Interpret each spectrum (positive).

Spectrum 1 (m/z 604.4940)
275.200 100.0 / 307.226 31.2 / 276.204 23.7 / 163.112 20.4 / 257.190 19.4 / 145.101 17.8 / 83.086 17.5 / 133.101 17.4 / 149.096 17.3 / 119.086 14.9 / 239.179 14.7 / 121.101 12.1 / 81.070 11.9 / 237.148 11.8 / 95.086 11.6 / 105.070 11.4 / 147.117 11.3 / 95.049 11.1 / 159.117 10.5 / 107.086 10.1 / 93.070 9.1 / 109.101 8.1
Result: C37H66NO5+; most likely C37H62O5 as [M+NH4]+. No structure assigned. This scan alone may not settle the call. Confidence 0.71. RT = 6.7 min.
Peaks: 81.070 C6H9+ | 83.086 C6H11+ | 93.070 C7H9+ | 95.049 C6H7O+ | 95.086 C7H11+ | 105.070 C8H9+ | 107.086 C8H11+ | 109.101 C8H13+ | 119.086 C9H11+ | 121.101 C9H13+ | 133.101 C10H13+ | 145.101 C11H13+ | 147.117 C11H15+ | 149.096 C10H13O+ | 159.117 C12H15+ | 163.112 C11H15O+ | 237.148 C14H21O3+ | 239.179 C18H23+ | 257.190 C18H25O+ | 275.200 C18H27O2+ | 307.226 C19H31O3+

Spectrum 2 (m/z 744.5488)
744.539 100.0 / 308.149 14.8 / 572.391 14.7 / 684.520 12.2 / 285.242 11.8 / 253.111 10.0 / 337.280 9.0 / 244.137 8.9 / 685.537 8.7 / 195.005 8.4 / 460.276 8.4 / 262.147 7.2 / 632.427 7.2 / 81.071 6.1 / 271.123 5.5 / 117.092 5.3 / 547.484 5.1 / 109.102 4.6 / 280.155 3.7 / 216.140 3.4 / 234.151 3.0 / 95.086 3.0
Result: Fragments with one fitting formula: 109.102 C8H13+, 95.086 C7H11+, 81.071 C6H9+. RT = 6.7 min

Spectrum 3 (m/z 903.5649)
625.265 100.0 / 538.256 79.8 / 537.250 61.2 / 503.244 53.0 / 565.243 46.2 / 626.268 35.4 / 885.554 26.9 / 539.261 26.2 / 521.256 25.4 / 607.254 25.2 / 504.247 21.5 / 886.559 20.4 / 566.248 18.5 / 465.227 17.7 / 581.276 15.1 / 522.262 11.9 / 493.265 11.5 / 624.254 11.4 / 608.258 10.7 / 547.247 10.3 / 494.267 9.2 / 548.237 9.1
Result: C55H75N4O7+; most likely C55H74N4O7 as [M+H]+. No structure assigned. This scan alone may not settle the call. Confidence 0.72. RT = 6.8 min.
Ranked candidates for C55H74N4O7 [M+H]+: C=Cc1c(C)c2cc3nc(c4c5nc(cc6[nH]c(cc1[nH]2)c(C)c6CC)C(C)=C5C(=O)OC4(O)C(=O)OC)C(CCC(=O)OCC=C(C)CCCC(C)CCCC(C)CCCC(C)C)C3C 9% | CCC1=C(C)C2=NC1=CC1=C(C)C3=C(O)C(O)(C(=O)OC)C(=C4NC(=CC5=NC(=C2)C(C(C)=O)=C5C)C(C)C4CCC(=O)OCC=C(C)CCCC(C)CCCC(C)CCCC(C)C)C3=N1 5% | none of these 86%
Peaks: 537.250 C32H33N4O4+ | 548.237 C30H34N3O7+ | 565.243 C33H33N4O5+ | 581.276 C34H37N4O5+ | 607.254 C35H35N4O6+ | 624.254 C35H36N4O7+• | 625.265 C35H37N4O7+ | 885.554 C55H73N4O6+ (H2O lost) | 886.559 C55H74N4O6+•

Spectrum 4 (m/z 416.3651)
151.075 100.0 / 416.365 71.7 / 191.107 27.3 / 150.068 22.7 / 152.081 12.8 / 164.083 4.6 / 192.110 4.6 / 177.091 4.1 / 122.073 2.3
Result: Tentative formulas, best first: C24H51NO2P+, score 0.10. RT = 6.8 min

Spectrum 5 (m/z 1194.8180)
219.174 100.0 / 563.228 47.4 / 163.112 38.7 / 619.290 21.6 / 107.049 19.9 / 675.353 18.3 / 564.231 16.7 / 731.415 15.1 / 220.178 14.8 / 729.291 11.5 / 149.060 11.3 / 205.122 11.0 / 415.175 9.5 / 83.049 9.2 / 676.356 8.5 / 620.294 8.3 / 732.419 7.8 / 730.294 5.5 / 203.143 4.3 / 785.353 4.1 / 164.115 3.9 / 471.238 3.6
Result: [M+NH4]+ of C73H108O12, probably Antioxidant 1010, CC(C)(C)c1cc(CCC(=O)OCC(COC(=O)CCc2cc(C(C)(C)C)c(O)c(C(C)(C)C)c2)(COC(=O)CCc2cc(C(C)(C)C)c(O)c(C(C)(C)C)c2)COC(=O)CCc2cc(C(C)(C)C)c(O)c(C(C)(C)C)c2)cc(C(C)(C)C)c1O. Confidence 0.84. RT = 6.8 min.
Ranked candidates for C73H108O12 [M+NH4]+: Antioxidant 1010, CC(C)(C)c1cc(CCC(=O)OCC(COC(=O)CCc2cc(C(C)(C)C)c(O)c(C(C)(C)C)c2)(COC(=O)CCc2cc(C(C)(C)C)c(O)c(C(C)(C)C)c2)COC(=O)CCc2cc(C(C)(C)C)c(O)c(C(C)(C)C)c2)cc(C(C)(C)C)c1O 84% | none of these 16%
Peaks: 83.049 C5H7O+ | 107.049 C7H7O+ hydroxybenzyl | 149.060 C9H9O2+ | 163.112 C11H15O+ | 203.143 C14H19O+ | 205.122 C13H17O2+ | 219.174 C15H23O+ from *Cc1cc(C(C)(C)C)c(O)c(C(C)(C)C)c1 | 415.175 C23H27O7+ | 675.353 C40H51O9+ | 729.291 C41H45O12+ | 731.415 C44H59O9+ | 785.353 C45H53O12+

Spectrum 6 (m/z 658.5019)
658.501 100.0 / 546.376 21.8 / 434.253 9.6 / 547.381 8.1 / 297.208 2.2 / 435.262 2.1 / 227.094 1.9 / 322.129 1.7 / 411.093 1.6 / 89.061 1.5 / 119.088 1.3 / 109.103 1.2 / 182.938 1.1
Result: Fragments with one fitting formula: 89.061 C4H9O2+. Tentative formulas, best first: C40H68NO6+, score 0.18. RT = 6.8 min

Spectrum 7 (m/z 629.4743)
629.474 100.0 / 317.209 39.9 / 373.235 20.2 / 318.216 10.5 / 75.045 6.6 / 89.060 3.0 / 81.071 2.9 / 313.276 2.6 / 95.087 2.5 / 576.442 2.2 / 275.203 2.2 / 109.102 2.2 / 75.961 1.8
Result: Ion formula probably C37H66NaO6+. RT = 6.8 min.
Peaks: 75.045 C3H7O2+ | 81.071 C6H9+ | 95.087 C7H11+ | 109.102 C8H13+ | 313.276 C19H37O3+ | 317.209 C18H30NaO3+ | 373.235 C21H34NaO4+ | 629.474 precursor

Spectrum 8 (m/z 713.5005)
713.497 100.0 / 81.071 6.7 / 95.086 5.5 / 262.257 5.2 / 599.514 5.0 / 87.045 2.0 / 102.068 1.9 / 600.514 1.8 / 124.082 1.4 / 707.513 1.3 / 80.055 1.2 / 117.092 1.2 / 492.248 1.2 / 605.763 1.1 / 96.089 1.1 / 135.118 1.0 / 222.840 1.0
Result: Ion formula probably C38H73NaO8P+. The selected precursor is its M+2 isotope peak. RT = 6.7 min

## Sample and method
Organism: Zea mays with Bacillus subtilis
Acquired on: Q-Exactive
Preparation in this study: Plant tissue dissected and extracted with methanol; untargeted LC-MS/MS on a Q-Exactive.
Material: corn plant tissue
Treatment: Bacillus subtilis inoculation
Extract: methanol
Project: Corn-Bacillus Interaction V
Keywords: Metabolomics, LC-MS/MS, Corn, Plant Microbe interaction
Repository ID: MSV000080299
